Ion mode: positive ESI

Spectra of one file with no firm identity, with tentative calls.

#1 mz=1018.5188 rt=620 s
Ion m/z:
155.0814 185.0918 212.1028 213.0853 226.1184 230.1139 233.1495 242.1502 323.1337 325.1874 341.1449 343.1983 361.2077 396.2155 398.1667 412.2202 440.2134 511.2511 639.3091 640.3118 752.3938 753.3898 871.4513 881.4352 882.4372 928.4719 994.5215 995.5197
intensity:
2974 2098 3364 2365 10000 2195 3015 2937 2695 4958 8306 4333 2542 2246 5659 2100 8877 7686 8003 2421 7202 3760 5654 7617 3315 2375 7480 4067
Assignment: Low-mass fragments fit 155.0814 C7H11N2O2+.

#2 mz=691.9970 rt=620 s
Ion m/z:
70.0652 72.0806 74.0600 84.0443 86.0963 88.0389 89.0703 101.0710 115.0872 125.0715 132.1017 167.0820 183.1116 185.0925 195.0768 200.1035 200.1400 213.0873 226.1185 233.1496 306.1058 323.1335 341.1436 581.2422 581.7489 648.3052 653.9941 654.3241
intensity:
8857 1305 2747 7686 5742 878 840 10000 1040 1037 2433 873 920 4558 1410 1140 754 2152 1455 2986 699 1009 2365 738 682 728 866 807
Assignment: Low-mass fragments fit 132.1017 C6H14NO2+, 101.0710 C4H9N2O+, 88.0389 C3H6NO2+, 86.0963 C5H12N+, 84.0443 C4H6NO+, 74.0600 C3H8NO+, 72.0806 C4H10N+, 70.0652 C4H8N+. Often a marker: 86.0963 (leucine or isoleucine immonium), 84.0443 (glutamate or glutamine fragment), 70.0652 (proline immonium); isomers are possible.

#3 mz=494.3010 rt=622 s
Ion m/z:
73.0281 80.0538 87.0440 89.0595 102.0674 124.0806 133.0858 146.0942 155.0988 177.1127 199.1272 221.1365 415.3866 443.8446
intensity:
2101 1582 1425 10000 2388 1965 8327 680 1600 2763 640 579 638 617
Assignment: Low-mass fragments fit 133.0858 C6H13O3+, 89.0595 C4H9O2+, 87.0440 C4H7O2+, 73.0281 C3H5O2+. Often a marker: 133.0858 (polyethylene glycol unit), 89.0595 (polyethylene glycol unit); isomers are possible.

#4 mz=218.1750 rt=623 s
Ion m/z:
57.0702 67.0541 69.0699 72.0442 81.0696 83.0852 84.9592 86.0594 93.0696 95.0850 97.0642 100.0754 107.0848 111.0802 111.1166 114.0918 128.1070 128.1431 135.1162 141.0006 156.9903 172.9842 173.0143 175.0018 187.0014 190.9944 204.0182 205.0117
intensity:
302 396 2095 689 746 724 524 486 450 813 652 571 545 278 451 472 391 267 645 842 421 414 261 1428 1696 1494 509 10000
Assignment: Ion formula probably C11H24NO3+. Much of the strong signal is not assigned to this ion.

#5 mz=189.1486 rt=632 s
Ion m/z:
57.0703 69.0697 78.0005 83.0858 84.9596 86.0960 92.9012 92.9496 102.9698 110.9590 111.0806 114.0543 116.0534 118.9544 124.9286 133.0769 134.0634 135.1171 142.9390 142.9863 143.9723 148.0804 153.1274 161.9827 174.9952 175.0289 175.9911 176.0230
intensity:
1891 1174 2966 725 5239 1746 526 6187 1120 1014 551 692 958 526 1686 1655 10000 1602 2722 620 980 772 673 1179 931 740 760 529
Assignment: Neutral losses: 3 H2O to 135.1171. Low-mass fragments fit 83.0858 C6H11+, 69.0697 C5H9+, 57.0703 C4H9+.

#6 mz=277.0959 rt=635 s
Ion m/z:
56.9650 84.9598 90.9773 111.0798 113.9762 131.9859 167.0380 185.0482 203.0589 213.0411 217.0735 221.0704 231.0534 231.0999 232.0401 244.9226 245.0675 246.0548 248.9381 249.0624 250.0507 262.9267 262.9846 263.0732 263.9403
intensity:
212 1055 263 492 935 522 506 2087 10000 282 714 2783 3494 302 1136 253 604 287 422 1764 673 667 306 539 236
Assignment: Reads as metal adduct ion.

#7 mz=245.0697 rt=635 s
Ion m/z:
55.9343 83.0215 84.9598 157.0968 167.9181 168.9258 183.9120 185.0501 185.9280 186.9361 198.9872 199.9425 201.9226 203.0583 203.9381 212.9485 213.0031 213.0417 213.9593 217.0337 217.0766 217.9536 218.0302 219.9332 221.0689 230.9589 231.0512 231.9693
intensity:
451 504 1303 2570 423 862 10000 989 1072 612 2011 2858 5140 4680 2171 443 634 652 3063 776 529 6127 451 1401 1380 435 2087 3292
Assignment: Neutral losses: C2H2O to 203.0583. Low-mass fragments fit 157.0968 C7H13N2O2+.

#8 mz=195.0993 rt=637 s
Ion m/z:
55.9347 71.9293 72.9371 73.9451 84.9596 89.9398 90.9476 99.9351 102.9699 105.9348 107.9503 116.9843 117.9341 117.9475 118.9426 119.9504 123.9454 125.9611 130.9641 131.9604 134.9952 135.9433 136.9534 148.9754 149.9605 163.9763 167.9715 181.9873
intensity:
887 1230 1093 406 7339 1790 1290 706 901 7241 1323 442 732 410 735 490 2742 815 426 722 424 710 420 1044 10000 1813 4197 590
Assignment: Reads as inorganic or metal-containing ion.

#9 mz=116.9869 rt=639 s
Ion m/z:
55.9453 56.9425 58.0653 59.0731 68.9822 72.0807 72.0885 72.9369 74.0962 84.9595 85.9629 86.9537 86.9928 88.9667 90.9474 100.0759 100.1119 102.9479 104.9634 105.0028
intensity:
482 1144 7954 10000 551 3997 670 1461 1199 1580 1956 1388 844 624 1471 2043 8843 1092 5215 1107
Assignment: Neutral losses: CH4O to 84.9595.

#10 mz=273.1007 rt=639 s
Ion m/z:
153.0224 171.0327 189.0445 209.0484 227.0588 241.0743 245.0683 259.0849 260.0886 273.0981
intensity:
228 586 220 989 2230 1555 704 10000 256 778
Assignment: Reads as metal adduct ion.

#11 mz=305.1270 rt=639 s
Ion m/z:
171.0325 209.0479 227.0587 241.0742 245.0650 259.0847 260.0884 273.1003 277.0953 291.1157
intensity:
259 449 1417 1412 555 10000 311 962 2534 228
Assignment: Neutral losses: C2H4 to 277.0953, C2H6O to 259.0847.

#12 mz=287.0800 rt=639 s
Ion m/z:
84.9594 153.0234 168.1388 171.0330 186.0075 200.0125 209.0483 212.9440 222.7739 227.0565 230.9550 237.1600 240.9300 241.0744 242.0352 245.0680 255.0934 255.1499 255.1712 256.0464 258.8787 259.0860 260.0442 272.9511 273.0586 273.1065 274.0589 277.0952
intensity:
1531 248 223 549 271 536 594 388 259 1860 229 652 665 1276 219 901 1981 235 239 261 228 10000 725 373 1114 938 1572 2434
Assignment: Neutral losses: CO to 259.0860, CH2O2 to 241.0744.

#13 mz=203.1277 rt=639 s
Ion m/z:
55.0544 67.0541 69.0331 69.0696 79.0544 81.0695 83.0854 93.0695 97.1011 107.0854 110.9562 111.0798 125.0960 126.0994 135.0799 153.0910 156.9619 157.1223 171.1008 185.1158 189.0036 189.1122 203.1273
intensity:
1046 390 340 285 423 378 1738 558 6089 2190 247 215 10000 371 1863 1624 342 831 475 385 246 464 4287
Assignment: Tentatively COC(=O)CCCCCCCC(=O)O (C10H18O4, [M+H]+).
Peaks: 55.0544 C4H7+; 79.0544 C6H7+; 83.0854 C6H11+; 93.0695 C7H9+; 97.1011 C7H13+; 107.0854 C8H11+; 125.0960 C8H13O+; 135.0799 C9H11O+; 153.0910 C9H13O2+; 157.1223 C9H17O2+; 171.1008 C9H15O3+; 189.1122 C9H17O4+; 203.1273 precursor
Ranked candidates for C10H18O4 [M+H]+: COC(=O)CCCCCCCC(=O)O 66%; Sebacic acid, O=C(O)CCCCCCCCC(=O)O 9%; not listed 25%

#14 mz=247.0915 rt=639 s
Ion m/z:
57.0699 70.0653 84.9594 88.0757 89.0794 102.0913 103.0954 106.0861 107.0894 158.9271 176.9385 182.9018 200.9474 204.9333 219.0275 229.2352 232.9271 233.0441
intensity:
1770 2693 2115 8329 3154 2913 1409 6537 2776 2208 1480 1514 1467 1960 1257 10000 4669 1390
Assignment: Low-mass fragments fit 106.0861 C4H12NO2+, 102.0913 C5H12NO+, 88.0757 C4H10NO+, 70.0653 C4H8N+, 57.0699 C4H9+. Often a marker: 70.0653 (proline immonium); isomers are possible.

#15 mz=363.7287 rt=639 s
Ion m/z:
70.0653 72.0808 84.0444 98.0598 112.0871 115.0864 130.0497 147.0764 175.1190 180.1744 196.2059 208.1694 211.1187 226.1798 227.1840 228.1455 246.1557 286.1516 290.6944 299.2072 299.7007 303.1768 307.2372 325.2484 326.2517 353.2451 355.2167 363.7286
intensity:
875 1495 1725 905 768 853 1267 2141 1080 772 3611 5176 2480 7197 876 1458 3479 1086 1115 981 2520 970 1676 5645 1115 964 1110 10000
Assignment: Low-mass fragments fit 147.0764 C5H11N2O3+, 130.0497 C5H8NO3+, 115.0864 C5H11N2O+, 112.0871 C5H10N3+, 98.0598 C5H8NO+, 84.0444 C4H6NO+, 72.0808 C4H10N+, 70.0653 C4H8N+. Often a marker: 84.0444 (glutamate or glutamine fragment); isomers are possible.

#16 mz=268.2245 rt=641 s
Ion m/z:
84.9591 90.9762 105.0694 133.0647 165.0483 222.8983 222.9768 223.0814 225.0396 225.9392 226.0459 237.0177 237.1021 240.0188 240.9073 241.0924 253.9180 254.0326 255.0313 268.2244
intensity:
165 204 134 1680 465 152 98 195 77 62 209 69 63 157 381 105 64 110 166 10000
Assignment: Composition C14H31NNaO2+; not identified further. Another ion of the same compound would help confirm this.

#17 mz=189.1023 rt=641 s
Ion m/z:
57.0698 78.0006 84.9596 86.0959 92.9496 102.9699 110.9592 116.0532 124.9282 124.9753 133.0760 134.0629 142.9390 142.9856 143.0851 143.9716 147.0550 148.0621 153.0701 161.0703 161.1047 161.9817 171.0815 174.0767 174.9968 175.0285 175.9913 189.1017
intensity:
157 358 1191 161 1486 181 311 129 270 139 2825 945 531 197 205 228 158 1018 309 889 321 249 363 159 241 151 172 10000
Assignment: Neutral losses: C2H4 to 161.0703. Low-mass fragments fit 161.0703 C9H9N2O+, 148.0621 C6H6N5+, 143.0851 C11H11+, 133.0760 C8H9N2+, 57.0698 C4H9+.

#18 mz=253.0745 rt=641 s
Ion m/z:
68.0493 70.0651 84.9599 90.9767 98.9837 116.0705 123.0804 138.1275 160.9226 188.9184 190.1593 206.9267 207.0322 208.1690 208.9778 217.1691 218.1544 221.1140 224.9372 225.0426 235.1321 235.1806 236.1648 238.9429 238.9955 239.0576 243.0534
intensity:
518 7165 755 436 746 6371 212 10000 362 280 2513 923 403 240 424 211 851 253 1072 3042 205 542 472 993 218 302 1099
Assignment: Neutral losses: C2H4 to 225.0426. Low-mass fragments fit 70.0651 C4H8N+, 68.0493 C4H6N+. Often a marker: 70.0651 (proline immonium); isomers are possible.

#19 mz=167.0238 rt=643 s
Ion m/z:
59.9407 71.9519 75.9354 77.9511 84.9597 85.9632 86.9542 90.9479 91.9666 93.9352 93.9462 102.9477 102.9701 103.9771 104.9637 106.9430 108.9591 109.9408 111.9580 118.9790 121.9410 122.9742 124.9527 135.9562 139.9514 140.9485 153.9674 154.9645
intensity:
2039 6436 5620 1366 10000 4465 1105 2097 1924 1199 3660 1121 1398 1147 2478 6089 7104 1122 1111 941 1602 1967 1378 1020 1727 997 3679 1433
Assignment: Reads as inorganic or metal-containing ion.
